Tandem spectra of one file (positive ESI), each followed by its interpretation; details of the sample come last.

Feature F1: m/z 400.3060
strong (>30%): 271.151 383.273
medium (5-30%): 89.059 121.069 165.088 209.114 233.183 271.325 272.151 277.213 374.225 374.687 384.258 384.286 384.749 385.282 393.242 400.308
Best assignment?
Composition C22H42NO5+; not identified further. This scan alone may not settle the call. Confidence 0.96. Elutes at 609 s.
Assigned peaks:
  271.151 C14H23O5+
  400.308 C22H42NO5+ (precursor)

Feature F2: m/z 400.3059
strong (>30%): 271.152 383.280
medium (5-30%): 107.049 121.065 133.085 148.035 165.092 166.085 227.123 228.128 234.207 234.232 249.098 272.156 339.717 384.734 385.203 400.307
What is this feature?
Tentatively Triton X-45(n=4), CC(C)(C)CC(C)(C)c1ccc(OCCOCCOCCOCCO)cc1 (C22H38O5, [M+NH4]+). Class: Benzene and substituted derivatives. Confidence 0.66. Elutes at 610 s.
Assigned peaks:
  107.049 C7H7O+
  121.065 C8H9O+
  166.085 C9H12NO2+
  234.207 C12H28NO3+
  271.152 C14H23O5+
  383.280 C22H39O5+ (NH3 lost)
  400.307 C22H42NO5+ (precursor)
Possible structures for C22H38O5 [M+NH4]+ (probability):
  Triton X-45(n=4), CC(C)(C)CC(C)(C)c1ccc(OCCOCCOCCOCCO)cc1 (0.66)
  other (0.34)

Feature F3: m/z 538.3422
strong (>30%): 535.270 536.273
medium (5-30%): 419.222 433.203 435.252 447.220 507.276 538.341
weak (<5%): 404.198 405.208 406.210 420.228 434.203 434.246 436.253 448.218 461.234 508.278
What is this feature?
Reads as siloxane background ion. This scan alone may not settle the call. Confidence 0.93. Elutes at 612 s.

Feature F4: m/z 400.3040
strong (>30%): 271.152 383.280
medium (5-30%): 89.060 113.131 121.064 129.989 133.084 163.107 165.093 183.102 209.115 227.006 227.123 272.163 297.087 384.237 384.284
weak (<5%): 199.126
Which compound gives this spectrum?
Tentatively Triton X-45(n=4), CC(C)(C)CC(C)(C)c1ccc(OCCOCCOCCOCCO)cc1 (C22H38O5, [M+NH4]+). Class: Benzene and substituted derivatives. Confidence 0.66. Elutes at 612 s.
Assigned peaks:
  113.131 C8H17+
  121.064 C8H9O+
  183.102 C10H15O3+
  209.115 C12H17O3+
  271.152 C14H23O5+
  383.280 C22H39O5+ (NH3 lost)
Possible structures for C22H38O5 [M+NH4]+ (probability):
  Triton X-45(n=4), CC(C)(C)CC(C)(C)c1ccc(OCCOCCOCCOCCO)cc1 (0.66)
  CCCCCC(C)(C)c1ccc(OCCOCCOCCOCCO)cc1 (0.03)
  other (0.31)

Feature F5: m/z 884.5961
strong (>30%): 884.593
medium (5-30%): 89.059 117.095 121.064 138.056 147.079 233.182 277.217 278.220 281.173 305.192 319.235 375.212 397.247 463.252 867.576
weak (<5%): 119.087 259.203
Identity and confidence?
Fragments with one fitting formula: 89.059 C4H9O2+. Commonly read as 89.059 (polyethylene glycol unit), though other structures fit. No formula scored well. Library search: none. Elutes at 614 s.

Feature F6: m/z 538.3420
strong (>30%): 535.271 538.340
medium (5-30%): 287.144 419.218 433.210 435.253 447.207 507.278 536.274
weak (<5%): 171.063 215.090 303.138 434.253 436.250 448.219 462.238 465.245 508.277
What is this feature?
Reads as siloxane background ion. This scan alone may not settle the call. Confidence 0.93. Elutes at 615 s.

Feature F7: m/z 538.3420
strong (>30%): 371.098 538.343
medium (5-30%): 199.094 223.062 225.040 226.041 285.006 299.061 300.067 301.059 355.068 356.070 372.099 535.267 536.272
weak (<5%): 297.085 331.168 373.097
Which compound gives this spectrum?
Reads as siloxane background ion. Confidence 0.95. Elutes at 617 s.

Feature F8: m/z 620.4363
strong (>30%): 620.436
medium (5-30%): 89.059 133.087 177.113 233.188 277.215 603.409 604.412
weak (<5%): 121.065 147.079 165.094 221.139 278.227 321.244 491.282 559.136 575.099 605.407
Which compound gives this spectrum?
Tentatively Igepal CA, CC(C)(C)CC(C)(C)c1ccc(OCCOCCOCCOCCOCCOCCOCCOCCOCCO)cc1 (C32H58O10, [M+NH4]+). Class: Benzene and substituted derivatives. Confidence 0.57. Elutes at 618 s.
Assigned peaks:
  89.059 C4H9O2+
  121.065 C8H9O+
  133.087 C6H13O3+
  147.079 C10H11O+
  177.113 C8H17O4+
  221.139 C10H21O5+
  233.188 C16H25O+
  277.215 C18H29O2+
  491.282 C24H43O10+
  603.409 C32H59O10+ (NH3 lost)
  620.436 C32H62NO10+ (precursor)
Possible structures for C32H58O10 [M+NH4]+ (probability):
  Igepal CA, CC(C)(C)CC(C)(C)c1ccc(OCCOCCOCCOCCOCCOCCOCCOCCOCCO)cc1 (0.57)
  CCCCCCCCc1ccc(OCCOCCOCCOCCOCCOCCOCCOCCOCCO)cc1 (0.13)
  other (0.30)

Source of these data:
Species: Citrus sinensis
Mass spectrometer: maXis 4G
Material: leaf
Extract: ethanol (100%)
Title: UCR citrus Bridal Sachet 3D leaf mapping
